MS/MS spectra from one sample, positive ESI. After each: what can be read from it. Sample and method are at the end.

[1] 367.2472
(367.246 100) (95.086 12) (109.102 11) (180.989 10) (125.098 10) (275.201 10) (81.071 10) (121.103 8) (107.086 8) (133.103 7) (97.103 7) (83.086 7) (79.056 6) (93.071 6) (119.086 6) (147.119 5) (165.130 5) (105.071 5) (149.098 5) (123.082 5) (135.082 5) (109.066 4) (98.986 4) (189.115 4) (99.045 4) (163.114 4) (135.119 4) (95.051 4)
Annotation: Composition C21H35O5+; not identified further. Observed at 292 s.

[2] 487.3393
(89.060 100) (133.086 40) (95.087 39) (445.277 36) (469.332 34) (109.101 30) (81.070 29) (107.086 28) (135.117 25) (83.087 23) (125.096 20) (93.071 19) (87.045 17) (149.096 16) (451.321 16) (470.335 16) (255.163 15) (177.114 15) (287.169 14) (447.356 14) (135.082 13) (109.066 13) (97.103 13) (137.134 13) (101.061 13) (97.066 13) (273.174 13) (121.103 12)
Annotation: Ion formula probably C30H47O5+. This scan alone may not settle the call. Observed at 292 s.

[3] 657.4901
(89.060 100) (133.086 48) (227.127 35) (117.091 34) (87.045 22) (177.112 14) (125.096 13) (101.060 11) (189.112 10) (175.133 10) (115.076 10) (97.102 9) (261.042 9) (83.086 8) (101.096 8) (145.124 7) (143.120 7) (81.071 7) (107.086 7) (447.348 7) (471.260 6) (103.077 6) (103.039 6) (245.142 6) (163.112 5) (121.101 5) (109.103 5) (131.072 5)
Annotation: Tentative formulas, best first: C37H69O9+ (score 0.12, explains 86%). Small ions: 101.060 C5H9O2+, 97.102 C7H13+, 89.060 C4H9O2+, 87.045 C4H7O2+, 83.086 C6H11+. Often a marker: 89.060 (polyethylene glycol unit); isomers are possible. Observed at 292 s.

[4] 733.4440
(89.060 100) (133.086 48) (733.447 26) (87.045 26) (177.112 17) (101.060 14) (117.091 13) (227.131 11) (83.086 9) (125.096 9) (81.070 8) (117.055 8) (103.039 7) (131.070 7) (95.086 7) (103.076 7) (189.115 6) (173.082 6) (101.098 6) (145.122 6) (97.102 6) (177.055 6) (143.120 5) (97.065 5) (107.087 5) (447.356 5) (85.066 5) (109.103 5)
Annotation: Small ions: 101.060 C5H9O2+, 89.060 C4H9O2+, 87.045 C4H7O2+, 83.086 C6H11+, 81.070 C6H9+. Often a marker: 89.060 (polyethylene glycol unit); isomers are possible. Observed at 293 s.

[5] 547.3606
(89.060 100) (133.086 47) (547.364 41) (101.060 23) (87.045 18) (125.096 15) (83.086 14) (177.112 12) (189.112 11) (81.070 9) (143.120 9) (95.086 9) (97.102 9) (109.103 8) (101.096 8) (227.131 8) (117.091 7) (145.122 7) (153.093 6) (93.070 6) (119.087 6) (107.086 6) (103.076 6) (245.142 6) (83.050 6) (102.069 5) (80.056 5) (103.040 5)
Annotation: Ion formula probably C30H52NaO7+. The call may need more than this one scan. Confidence 0.63. Observed at 293 s.

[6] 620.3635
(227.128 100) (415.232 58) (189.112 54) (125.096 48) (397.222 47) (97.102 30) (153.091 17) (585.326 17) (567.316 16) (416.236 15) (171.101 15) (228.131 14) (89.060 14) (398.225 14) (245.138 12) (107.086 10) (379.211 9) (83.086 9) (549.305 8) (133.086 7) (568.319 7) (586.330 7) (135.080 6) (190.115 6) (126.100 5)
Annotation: Ion formula probably C30H54NO12+. Observed at 294 s.

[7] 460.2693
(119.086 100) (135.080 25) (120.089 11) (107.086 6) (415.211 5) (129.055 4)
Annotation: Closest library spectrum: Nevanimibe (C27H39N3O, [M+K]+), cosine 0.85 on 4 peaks; too weak to name it. Small ions: 119.086 C9H11+, 107.086 C8H11+. Observed at 294 s.

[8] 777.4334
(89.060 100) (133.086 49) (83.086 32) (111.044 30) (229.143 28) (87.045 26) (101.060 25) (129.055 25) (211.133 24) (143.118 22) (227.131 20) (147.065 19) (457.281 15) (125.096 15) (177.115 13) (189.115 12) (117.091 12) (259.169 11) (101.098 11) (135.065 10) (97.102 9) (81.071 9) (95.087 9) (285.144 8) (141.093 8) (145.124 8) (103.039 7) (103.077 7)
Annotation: Small ions: 101.060 C5H9O2+, 97.102 C7H13+, 89.060 C4H9O2+, 87.045 C4H7O2+, 83.086 C6H11+. Often a marker: 89.060 (polyethylene glycol unit); isomers are possible. Observed at 295 s.

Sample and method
Organism: Homo sapiens
Mass spectrometer: Q Exactive
Preparation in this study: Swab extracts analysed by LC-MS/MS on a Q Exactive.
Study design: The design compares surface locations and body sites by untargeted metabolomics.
Area: right
Material: skin swab
Title: MS Human habitat Group 3
Repository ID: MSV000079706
